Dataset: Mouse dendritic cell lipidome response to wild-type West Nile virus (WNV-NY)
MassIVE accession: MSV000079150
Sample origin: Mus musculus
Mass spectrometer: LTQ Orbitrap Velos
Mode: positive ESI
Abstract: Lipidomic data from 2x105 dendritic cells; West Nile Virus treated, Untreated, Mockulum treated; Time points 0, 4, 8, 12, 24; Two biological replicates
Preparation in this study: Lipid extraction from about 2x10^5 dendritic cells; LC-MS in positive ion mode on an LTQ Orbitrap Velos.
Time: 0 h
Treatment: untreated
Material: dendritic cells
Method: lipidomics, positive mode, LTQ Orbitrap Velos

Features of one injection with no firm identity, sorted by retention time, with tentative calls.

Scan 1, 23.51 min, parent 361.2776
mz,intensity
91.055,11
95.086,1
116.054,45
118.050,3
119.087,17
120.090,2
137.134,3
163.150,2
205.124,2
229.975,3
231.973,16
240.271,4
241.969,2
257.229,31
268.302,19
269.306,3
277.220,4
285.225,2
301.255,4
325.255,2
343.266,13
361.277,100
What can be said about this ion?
Likely formula C23H36O3 ([M+H]+, ion C23H37O3+).

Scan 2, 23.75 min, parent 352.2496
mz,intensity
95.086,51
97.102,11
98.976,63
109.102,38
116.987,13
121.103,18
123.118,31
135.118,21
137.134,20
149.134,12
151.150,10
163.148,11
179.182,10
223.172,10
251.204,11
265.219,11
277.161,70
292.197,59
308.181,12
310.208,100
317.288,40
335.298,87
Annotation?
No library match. No confident formula. Fragments with one fitting formula: 151.150 C11H19+, 121.103 C9H13+, 97.102 C7H13+.

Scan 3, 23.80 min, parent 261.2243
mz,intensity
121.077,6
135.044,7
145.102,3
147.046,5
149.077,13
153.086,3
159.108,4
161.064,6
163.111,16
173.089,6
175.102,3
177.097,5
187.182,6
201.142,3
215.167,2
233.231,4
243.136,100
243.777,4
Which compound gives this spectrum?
Best ion formula, uncertain: C18H29O+. A better scan would help confirm this. Some main peaks are unassigned, so the spectrum may be mixed.

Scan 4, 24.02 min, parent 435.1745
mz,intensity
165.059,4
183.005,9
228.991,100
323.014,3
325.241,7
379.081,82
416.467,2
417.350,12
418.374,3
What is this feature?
Best ion formula, uncertain: C19H33O7P2+. A better scan would help confirm this.

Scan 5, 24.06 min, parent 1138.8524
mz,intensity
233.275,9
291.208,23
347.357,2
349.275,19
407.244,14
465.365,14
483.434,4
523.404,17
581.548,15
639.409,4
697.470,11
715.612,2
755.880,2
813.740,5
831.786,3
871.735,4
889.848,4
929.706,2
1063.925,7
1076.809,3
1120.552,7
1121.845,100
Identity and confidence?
Ion formula C57H120NO20+; adduct and structure open. A better scan would help confirm this.

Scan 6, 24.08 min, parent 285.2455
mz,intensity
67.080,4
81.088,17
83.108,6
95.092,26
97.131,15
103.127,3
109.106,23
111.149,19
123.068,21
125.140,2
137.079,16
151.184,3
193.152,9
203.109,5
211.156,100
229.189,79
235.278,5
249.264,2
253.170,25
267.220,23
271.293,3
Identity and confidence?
Ion formula C17H33O3+; adduct and structure open. A better scan would help confirm this. Some main peaks are unassigned, so the spectrum may be mixed.

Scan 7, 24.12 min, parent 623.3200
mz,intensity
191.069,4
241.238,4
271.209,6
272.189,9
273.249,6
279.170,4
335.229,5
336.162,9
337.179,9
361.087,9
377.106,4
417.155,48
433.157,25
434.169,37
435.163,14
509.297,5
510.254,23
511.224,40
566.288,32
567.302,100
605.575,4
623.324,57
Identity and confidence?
Likely formula C33H50O7P2 ([M+H]+, ion C33H51O7P2+). The selected precursor is its M+2 isotope peak.

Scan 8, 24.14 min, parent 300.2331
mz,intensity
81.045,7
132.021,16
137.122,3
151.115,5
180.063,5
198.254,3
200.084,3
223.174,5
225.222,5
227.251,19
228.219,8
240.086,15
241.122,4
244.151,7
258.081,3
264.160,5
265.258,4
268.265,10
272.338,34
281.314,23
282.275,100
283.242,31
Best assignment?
Ion formula C18H31NNaO+; adduct and structure open. This ion alone may not settle the call. Some main peaks are unassigned, so the spectrum may be mixed.

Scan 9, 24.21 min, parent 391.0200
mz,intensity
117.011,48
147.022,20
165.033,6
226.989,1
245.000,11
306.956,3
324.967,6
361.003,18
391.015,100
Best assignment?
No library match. Formula candidates: C13H12ClN2O10+ (100% of fragment height).

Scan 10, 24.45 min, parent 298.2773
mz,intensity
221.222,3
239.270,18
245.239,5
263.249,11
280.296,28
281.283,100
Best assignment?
Best ion formula, uncertain: C18H36NO2+. Some main peaks are unassigned, so the spectrum may be mixed.

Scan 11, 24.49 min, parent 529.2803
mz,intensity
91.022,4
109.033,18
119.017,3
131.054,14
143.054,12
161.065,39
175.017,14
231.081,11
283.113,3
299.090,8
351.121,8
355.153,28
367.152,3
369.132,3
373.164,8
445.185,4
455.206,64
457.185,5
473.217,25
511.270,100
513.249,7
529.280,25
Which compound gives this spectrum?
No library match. Formula candidates: C26H45N2O5S2+ (100% of fragment height). Mass differences fit H2O to 511.270, C4H8 to 473.217.

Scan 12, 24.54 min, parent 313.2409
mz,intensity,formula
95.087,7,C7H11+
97.102,3,
107.087,3,
109.102,4,
111.082,2,
121.103,7,C9H13+
125.097,3,
135.118,3,
139.113,5,C9H15O+
143.108,2,
177.166,25,C13H21+
187.150,10,
195.176,25,C13H23O+
205.161,4,
213.187,4,
223.172,8,C14H23O2+ (loss of C4H10O2)
241.182,44,C14H25O3+ (loss of C4H8O)
259.193,100,C14H27O4+ (loss of C4H6)
277.219,3,
295.230,15,C18H31O3+ (loss of H2O)
313.241,50,C18H33O4+ precursor
Which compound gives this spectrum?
Best ion formula, uncertain: C18H33O4+.
Candidates for C18H32O4 [M+H]+, with the chance of each: 1,6-dioxacycloicosane-7,20-dione, O=C1CCCCCCCCCCCCC(=O)OCCCCO1 0.23 | none of these 0.77

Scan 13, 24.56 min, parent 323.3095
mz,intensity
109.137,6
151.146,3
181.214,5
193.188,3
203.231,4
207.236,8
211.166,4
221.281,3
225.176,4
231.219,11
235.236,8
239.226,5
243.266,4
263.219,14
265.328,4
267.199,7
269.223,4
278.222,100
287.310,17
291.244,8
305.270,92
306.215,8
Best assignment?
Best ion formula, uncertain: C20H39N2O+. A better scan would help confirm this. Some main peaks are unassigned, so the spectrum may be mixed.

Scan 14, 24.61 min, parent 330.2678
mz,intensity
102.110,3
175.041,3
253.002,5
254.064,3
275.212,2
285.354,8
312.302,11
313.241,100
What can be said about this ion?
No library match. Formula candidates: C18H36NO4+ (38% of fragment height). Mass differences fit NH3 to 313.241.

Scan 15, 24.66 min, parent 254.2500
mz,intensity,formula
95.087,3,C7H11+
97.102,6,C7H13+
100.077,3,C5H10NO+
109.102,3,C8H13+
111.118,3,C8H15+
114.093,5,C6H12NO+
121.102,3,C9H13+
123.118,3,C9H15+
125.097,2,C8H13O+
128.108,5,C7H14NO+
135.118,4,C10H15+
137.134,2,C10H17+
139.113,2,C9H15O+
142.124,3,C8H16NO+
149.134,5,
156.140,2,C9H18NO+ (loss of C7H14)
163.150,3,
170.156,2,C10H20NO+ (loss of C6H12)
184.171,2,C11H22NO+ (loss of C5H10)
219.213,19,C16H27+ (loss of H2O + NH3)
237.224,19,C16H29O+ (loss of NH3)
254.251,100,C16H32NO+ precursor
Which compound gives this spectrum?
Likely formula C16H31NO ([M+H]+, ion C16H32NO+). A better scan would help confirm this.

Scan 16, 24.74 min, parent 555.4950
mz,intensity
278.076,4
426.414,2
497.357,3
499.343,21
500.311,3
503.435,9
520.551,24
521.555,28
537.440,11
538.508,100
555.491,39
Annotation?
Best ion formula, uncertain: C36H63N2O2+. A better scan would help confirm this. Some main peaks are unassigned, so the spectrum may be mixed.

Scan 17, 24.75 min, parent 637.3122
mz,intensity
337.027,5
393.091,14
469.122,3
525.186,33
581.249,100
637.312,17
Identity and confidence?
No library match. Formula candidates: C29H49O15+ (100% of fragment height). Mass differences fit C4H8 to 581.249.

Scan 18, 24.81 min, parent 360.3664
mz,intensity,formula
91.055,6,C7H7+
116.054,2,
119.087,100,C9H11+
240.271,29,C16H34N+
268.303,6,C18H38N+ (loss of C7H8)
360.366,56,C25H46N+ precursor
Which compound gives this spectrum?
Tentatively (4-ethylphenyl)methyl-dimethyl-tetradecylazanium, CCCCCCCCCCCCCC[N+](C)(C)Cc1ccc(CC)cc1 or a related isomer (C25H46N, [M]+). Likely class: Benzene and substituted derivatives.
Candidates for C25H46N [M]+, with the chance of each: (4-ethylphenyl)methyl-dimethyl-tetradecylazanium, CCCCCCCCCCCCCC[N+](C)(C)Cc1ccc(CC)cc1 0.44 | none of these 0.56

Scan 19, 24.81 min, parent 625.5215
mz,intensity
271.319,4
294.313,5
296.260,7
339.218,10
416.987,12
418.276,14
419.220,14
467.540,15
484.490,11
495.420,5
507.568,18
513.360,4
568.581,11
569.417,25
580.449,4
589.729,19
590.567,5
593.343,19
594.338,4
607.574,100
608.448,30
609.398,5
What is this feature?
Best ion formula, uncertain: C36H69N2O6+. This ion alone may not settle the call. Some main peaks are unassigned, so the spectrum may be mixed.

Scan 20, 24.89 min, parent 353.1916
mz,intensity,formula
95.087,17,C7H11+
97.102,10,C7H13+
109.102,18,C8H13+
111.118,4,C8H15+
123.118,8,C9H15+
137.134,4,C10H17+
147.082,12,C10H11O+
147.118,29,C11H15+
159.022,52,C6H8O3P+
161.134,5,C12H17+
163.150,4,C12H19+
165.033,11,C5H10O4P+
211.054,31,C10H12O3P+
215.085,14,C10H16O3P+
235.244,5,
263.239,5,
297.128,8,C15H22O4P+ (loss of C4H8)
299.261,6,
323.179,4,C18H28O3P+ (loss of CH2O)
335.297,6,
336.302,5,
353.191,100,C19H30O4P+ precursor
Which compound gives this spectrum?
Best ion formula, uncertain: C19H30O4P+.
Candidates for C19H29O4P [M+H]+, with the chance of each: CC(C)(C)c1ccc(OP2OCC3(COC3)CO2)c(C(C)(C)C)c1 (in silico) 0.17 | none of these 0.83

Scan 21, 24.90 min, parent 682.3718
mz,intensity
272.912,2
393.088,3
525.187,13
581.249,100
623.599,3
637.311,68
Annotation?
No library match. Formula candidates: C31H56NO15+ (70% of fragment height). Mass differences fit C2H7N to 637.311.

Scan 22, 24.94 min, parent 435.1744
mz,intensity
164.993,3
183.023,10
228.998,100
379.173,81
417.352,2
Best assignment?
Likely formula C19H32O7P2 ([M+H]+, ion C19H33O7P2+). Likely class: Benzene and substituted derivatives. A better scan would help confirm this.
Candidates for C19H32O7P2 [M+H]+, with the chance of each: CC(C)(C)c1ccc(OP2OCC(CO)(COP(O)O)CO2)c(C(C)(C)C)c1 (in silico) 0.16 | none of these 0.84
